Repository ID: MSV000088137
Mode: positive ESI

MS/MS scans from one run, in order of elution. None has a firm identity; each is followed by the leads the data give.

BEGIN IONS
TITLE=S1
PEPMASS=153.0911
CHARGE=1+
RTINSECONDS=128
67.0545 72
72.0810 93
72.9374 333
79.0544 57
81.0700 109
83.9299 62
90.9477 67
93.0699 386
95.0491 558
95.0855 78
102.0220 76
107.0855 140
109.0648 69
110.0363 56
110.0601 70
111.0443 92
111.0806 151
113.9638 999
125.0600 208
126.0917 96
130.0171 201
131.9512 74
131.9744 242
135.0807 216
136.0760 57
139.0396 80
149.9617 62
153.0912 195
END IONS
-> C9H13O2+; most likely C9H12O2 as [M+H]+. No structure assigned.

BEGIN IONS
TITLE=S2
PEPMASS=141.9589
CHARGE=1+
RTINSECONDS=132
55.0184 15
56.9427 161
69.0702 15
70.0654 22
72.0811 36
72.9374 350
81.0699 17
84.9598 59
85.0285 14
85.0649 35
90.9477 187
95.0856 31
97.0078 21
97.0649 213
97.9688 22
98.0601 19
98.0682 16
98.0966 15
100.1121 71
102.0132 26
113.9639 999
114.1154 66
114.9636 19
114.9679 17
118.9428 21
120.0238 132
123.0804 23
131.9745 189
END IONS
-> Likely inorganic or metal-containing ion.

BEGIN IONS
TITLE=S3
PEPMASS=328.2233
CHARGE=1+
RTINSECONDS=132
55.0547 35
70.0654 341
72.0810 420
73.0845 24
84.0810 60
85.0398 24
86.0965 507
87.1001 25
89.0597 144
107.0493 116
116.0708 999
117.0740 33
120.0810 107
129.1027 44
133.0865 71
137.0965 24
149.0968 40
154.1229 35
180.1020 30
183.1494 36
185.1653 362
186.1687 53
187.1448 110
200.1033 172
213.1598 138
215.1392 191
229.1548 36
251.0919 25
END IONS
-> Tentatively Leu-Val-Pro, CC(C)CC(N)C(=O)NC(C(=O)N1CCCC1C(=O)O)C(C)C or a related isomer (C16H29N3O4, [M+H]+). Likely class: Carboxylic acids and derivatives.
Chance of each structure for C16H29N3O4 [M+H]+: Ile-Val-Pro, CCC(C)C(N)C(=O)NC(C(=O)N1CCCC1C(=O)O)C(C)C, p=0.10; Val-Ile-Pro, CCC(C)C(NC(=O)C(N)C(C)C)C(=O)N1CCCC1C(=O)O, p=0.08; Leu-Val-Pro, CC(C)CC(N)C(=O)NC(C(=O)N1CCCC1C(=O)O)C(C)C, p=0.06; Val-Leu-Pro, CC(C)CC(NC(=O)C(N)C(C)C)C(=O)N1CCCC1C(=O)O, p=0.04; other, p=0.72
Annotated peaks: 215.1392 = C10H19N2O3+; 213.1598 = C11H21N2O2+; 200.1033 = C8H14N3O3+; 187.1448 = C9H19N2O2+; 185.1653 = C10H21N2O+; 149.0968 = C10H13O+; 129.1027 = C6H13N2O+; 120.0810 = C8H10N+; 116.0708 = C5H10NO2+; 107.0493 = C7H7O+; 86.0965 = C5H12N+; 84.0810 = C5H10N+; 72.0810 = C4H10N+; 70.0654 = C4H8N+

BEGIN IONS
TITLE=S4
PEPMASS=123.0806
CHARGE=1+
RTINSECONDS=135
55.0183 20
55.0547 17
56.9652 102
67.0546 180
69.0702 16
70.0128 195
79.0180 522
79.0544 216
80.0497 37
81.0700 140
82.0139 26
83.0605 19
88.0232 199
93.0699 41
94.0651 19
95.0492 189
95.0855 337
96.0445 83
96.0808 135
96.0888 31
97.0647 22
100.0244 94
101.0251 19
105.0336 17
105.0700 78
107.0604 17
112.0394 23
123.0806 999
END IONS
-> C8H11O+; most likely C8H10O as [M+H]+. No structure assigned.
Annotated peaks: 123.0806 = C8H11O+ precursor; 105.0700 = C8H9+; 97.0647 = C6H9O+; 95.0855 = C7H11+; 95.0492 = C6H7O+; 93.0699 = C7H9+; 81.0700 = C6H9+; 79.0544 = C6H7+; 79.0180 = C5H3O+; 67.0546 = C5H7+

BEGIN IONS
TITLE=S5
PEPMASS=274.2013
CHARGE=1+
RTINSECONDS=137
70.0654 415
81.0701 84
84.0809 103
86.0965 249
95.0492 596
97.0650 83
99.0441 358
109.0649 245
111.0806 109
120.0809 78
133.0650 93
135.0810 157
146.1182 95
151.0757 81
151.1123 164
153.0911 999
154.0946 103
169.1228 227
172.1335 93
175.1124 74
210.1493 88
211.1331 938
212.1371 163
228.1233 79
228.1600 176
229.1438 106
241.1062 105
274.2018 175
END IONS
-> Ion formula probably C14H28NO4+.
Annotated peaks: 274.2018 = C14H28NO4+ precursor; 229.1438 = C12H21O4+; 228.1600 = C12H22NO3+; 211.1331 = C12H19O3+; 210.1493 = C12H20NO2+; 175.1124 = C12H15O+; 172.1335 = C9H18NO2+; 169.1228 = C10H17O2+; 146.1182 = C7H16NO2+; 135.0810 = C9H11O+; 133.0650 = C9H9O+; 120.0809 = C8H10N+; 111.0806 = C7H11O+; 109.0649 = C7H9O+; 99.0441 = C5H7O2+; 97.0650 = C6H9O+; 95.0492 = C6H7O+; 86.0965 = C5H12N+; 84.0809 = C5H10N+; 81.0701 = C6H9+; 70.0654 = C4H8N+

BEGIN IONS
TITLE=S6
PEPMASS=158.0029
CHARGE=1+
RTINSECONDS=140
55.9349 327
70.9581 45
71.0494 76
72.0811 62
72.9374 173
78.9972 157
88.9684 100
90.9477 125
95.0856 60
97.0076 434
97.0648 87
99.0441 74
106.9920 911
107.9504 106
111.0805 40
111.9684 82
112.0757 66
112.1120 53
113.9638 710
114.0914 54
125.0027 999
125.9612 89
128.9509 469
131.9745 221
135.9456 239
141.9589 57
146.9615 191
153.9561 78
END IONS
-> Likely inorganic or metal-containing ion.

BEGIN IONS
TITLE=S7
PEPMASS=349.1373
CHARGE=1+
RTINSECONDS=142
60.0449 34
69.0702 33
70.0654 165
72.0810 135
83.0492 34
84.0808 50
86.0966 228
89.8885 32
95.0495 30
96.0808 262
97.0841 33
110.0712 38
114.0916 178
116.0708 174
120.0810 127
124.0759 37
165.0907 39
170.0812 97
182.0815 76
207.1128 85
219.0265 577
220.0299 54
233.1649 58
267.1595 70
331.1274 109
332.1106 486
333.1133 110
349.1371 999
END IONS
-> Ion formula probably C15H22N2NaO6+. Another ion of the same compound would help confirm this.
Annotated peaks: 349.1371 = C15H22N2NaO6+ precursor; 332.1106 = C15H19NNaO6+; 331.1274 = C15H20N2NaO5+; 219.0265 = C9H8NaO5+; 207.1128 = C11H15N2O2+; 182.0815 = C9H12NO3+; 170.0812 = C8H12NO3+; 165.0907 = C10H13O2+; 124.0759 = C7H10NO+; 120.0810 = C8H10N+; 116.0708 = C5H10NO2+; 114.0916 = C6H12NO+; 96.0808 = C6H10N+; 95.0495 = C6H7O+; 86.0966 = C5H12N+; 84.0808 = C5H10N+; 83.0492 = C5H7O+; 72.0810 = C4H10N+; 70.0654 = C4H8N+; 69.0702 = C5H9+; 60.0449 = C2H6NO+

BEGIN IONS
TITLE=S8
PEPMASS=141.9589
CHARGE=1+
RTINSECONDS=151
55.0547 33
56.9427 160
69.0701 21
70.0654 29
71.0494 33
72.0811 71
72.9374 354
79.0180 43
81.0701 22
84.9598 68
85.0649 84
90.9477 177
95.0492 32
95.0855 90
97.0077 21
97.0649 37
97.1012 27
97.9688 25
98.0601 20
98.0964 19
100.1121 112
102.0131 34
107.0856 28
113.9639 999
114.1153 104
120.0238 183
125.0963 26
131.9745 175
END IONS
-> Likely inorganic or metal-containing ion.
